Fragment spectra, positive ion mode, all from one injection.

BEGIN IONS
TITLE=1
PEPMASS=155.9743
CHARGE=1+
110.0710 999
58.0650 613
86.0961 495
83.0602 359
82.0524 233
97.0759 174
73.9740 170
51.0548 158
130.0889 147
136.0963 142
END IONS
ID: No formula scored well. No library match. RT = 14.2 min CE 35.

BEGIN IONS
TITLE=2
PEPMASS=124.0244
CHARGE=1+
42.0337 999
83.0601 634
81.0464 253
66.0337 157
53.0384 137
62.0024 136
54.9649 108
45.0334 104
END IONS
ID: Small ions: 45.0334 C2H5O+. No formula scored well. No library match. RT = 14.2 min CE 35.

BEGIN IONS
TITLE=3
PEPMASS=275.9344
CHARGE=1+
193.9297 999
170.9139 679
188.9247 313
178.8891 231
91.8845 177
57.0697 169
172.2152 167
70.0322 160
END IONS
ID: Reads as inorganic or metal-containing ion. This scan alone may not settle the call. RT = 14.2 min CE 35.

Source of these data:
Source: Homo sapiens
Acquired on: Thermo Orbitrap Fusion Lumos Tribrid
Sample metadata: material: CAR-T cells; treatment: untreated control; health: leukemia, short-term responder to CD19 CAR T therapy; method: HILIC positive mode; outcome: Short term responders
Study: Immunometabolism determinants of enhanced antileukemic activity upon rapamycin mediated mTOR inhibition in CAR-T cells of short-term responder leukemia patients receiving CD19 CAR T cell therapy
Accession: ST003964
